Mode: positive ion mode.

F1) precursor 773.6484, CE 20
20-100%	184.0728 [C5H15NO4P+]	773.6492 [precursor]
0-20%	185.0738	756.5518	464.3879	757.5561	577.5181	60.0797 [C3H10N+]	86.0949	579.5204	755.6527	186.0768	585.4791	641.5963	726.5574	771.6321	725.5627	760.5871	554.2919	600.6058	698.5756	735.4446
Call: Ion C44H90N2O6P+, likely [M+H]+ of C44H89N2O6P; structure open. Likely class: Sphingolipids. This scan alone may not settle the call. (p = 0.92) The spectrum may be mixed. Elutes at 945 s.

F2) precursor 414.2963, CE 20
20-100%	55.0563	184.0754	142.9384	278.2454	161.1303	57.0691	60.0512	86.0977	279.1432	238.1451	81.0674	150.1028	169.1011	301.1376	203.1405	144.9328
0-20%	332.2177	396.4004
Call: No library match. No confident formula. Fragments with one fitting formula: 169.1011 C13H13+, 57.0691 C4H9+. Elutes at 946 s.

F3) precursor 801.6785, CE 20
20-100%	184.0725 [C5H15NO4P+]
0-20%	799.6631	801.6787 [precursor]	185.0767	783.5723	146.9819	131.0858	105.1106	124.9996	782.5619	186.0761	799.8077	800.0581	164.9290	784.5628	385.1528	430.9074	799.5615	194.9990	622.3351
Call: A weak lead: SM 41:1;O2, C46H93N2O6P, [M+H]+. (p = 0.57) The spectrum may be mixed. Elutes at 947 s.

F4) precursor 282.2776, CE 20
20-100%	55.0540 [C4H7+]	117.0682	247.2413 [C18H31+ (loss of H2O + NH3)]	41.0387 [C3H5+]	198.2208 [C13H28N+ (loss of C5H8O)]	89.0572	44.0128 [CH2NO+]
0-20%	44.0192	183.9642
Call: Ion formula probably C18H36NO+. (p = 0.85). Elutes at 947 s.

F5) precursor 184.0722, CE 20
20-100%	45.0343 [C2H5O+ (loss of C3H10NO3P)]	59.0482 [C3H7O+ (loss of C2H8NO3P)]
0-20%	47.1751	82.7719
Call: Ion formula probably C5H15NO4P+. Possibly formed in the source. (p = 0.77). Elutes at 947 s.

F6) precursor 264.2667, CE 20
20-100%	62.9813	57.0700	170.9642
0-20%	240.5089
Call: Ion formula probably C18H34N+. Another ion of the same compound would help confirm this. Some main peaks are unassigned, so the spectrum may be mixed. Elutes at 947 s.

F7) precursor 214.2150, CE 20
20-100%	43.0536 [C3H7+ (loss of C10H21NO)]	46.0285 [CH4NO+ (loss of C12H24)]	41.0381 [C3H5+ (loss of C10H23NO)]	55.0545 [C4H7+ (loss of C9H21NO)]	57.0694 [C4H9+ (loss of C9H19NO)]	214.2162 [precursor]
Call: Ion formula probably C13H28NO+. (p = 0.83). Elutes at 960 s.

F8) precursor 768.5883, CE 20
20-100%	184.0730 [C5H15NO4P+]
0-20%	146.9814	725.5521	768.5925 [precursor]	766.5697	185.0790	758.5618	104.1074 [C5H14NO+]	766.5317	759.5696	86.0961 [C5H12N+]	756.5418	728.5588 [C41H79NO7P+ (loss of C3H4)]	43.0536 [C3H7+]	341.3020	726.5579	56.0485 [C3H6N+]	542.5053	325.9584	125.0040	599.4924	655.4796
Call: Probably PC O-36:4, C44H82NO7P, as [M+H]+. (p = 0.74) The spectrum may be mixed. Elutes at 960 s.

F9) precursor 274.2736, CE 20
20-100%	274.2737 [precursor]	41.0391 [C3H5+]	253.1912
0-20%	79.7654	100.6910
Call: Ion formula probably C16H36NO2+. This scan alone may not settle the call. (p = 0.76). Elutes at 962 s.

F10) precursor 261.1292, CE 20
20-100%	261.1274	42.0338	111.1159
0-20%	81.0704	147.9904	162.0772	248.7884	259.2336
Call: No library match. No confident formula. Fragments with one fitting formula: 111.1159 C8H15+, 42.0338 C2H4N+. Elutes at 962 s.

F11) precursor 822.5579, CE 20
20-100%	184.0725 [C5H15NO4P+]	639.4960	822.5538 [precursor]	146.9808
0-20%	162.9551	331.2769	764.4850 [C42H71NO9P+ (loss of C4H10)]	575.4943	639.5860	813.6812	805.5535	121.1003 [C9H13+]	750.5066 [C42H73NO8P+ (loss of C4H8O)]	147.1121	807.5658	809.5825	638.5800	746.3455	603.5131 [C42H67O2+]	765.5920	311.2613	700.3757
Call: A weak lead: PC 38:6;O, C46H80NO9P, [M+H]+. This scan alone may not settle the call. (p = 0.69) The spectrum may be mixed. Elutes at 962 s.

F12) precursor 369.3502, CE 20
20-100%	55.0538 [C4H7+]	369.3485 [precursor]	57.0705 [C4H9+]	67.0542 [C5H7+]	43.0537 [C3H7+]	147.1186	149.1305	71.0861 [C5H11+]	137.1332	125.0071	81.0350	85.1017 [C6H13+]	89.0588	103.0531 [C8H7+]	146.9269	191.1788 [C14H23+ (loss of C13H22)]	82.0729	262.2544	81.0694 [C6H9+]	184.0769	243.2116	247.2411 [C18H31+ (loss of C9H14)]
Call: Ion formula probably C27H45+. The call may need more than this one scan. (p = 0.75). Elutes at 964 s.
Chance of each structure: CCCCCCC(C)C1CCC2C3CC=C4CC(O)CCC4(C)C3CCC12C as [M+H-H2O]+ 0.03; Cholesterol, CC(C)CCCC(C)C1CCC2C3CC=C4CC(O)CCC4(C)C3CCC12C as [M+H-H2O]+ 0.03; 5-beta-cholestan-3-beta,6-beta-diol, CC(C)CCCC(C)C1CCC2C3CC(O)C4CC(O)CCC4(C)C3CCC12C as [M+H-2H2O]+ 0.03; 5alpha-Hydroxycholesterol, CC(C)CCCC(C)C1CCC2C3CCC4(O)CC(O)CCC4(C)C3CCC12C as [M+H-2H2O]+ 0.03; something else 0.88

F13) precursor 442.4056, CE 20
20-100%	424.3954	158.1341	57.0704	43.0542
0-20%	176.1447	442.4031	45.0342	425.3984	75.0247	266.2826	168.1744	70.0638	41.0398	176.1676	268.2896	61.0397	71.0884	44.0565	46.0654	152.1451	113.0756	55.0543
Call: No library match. No confident formula. Mass differences fit H2O to 424.3954. Fragments with one fitting formula: 168.1744 C11H22N+, 55.0543 C4H7+, 46.0654 C2H8N+, 43.0542 C3H7+. Elutes at 966 s.

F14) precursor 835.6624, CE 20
20-100%	184.0718	835.6618 [precursor]	653.5989	652.5980	146.9814 [C2H5NaO4P+]	833.6384	654.6129 [C42H81NNaO2+ (loss of C5H12NO4P)]	651.5270	833.5804
0-20%	832.5836	86.0963 [C5H12N+]	651.4557	776.5849	466.2905	631.9385	585.5362 [C36H74O3P+]	777.4590	824.4968	780.5482	306.1774	612.6092	711.4041
Call: Ion formula probably C47H93N2NaO6P+. (p = 0.57). Elutes at 969 s.

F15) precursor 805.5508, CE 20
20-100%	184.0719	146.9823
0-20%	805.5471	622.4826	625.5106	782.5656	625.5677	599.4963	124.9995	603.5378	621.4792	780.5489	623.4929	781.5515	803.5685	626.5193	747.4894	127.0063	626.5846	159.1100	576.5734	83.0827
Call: A weak lead: PC 38:7, C46H78NO8P, [M+H]+. The selected precursor is its M+1 isotope peak. (p = 0.60) The spectrum may be mixed. Elutes at 971 s.

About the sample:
Organism or sample type: Homo sapiens
MS platform: Bruker TIMS tof MS
Extract: FASP residue (concentrate)
Material: urine
This injection: chromatography: Reversed phase; Bruker Intensity Solo 1.8 C18-2 (2.1 × 100 mm 1.8 μm 90 Å)
Study: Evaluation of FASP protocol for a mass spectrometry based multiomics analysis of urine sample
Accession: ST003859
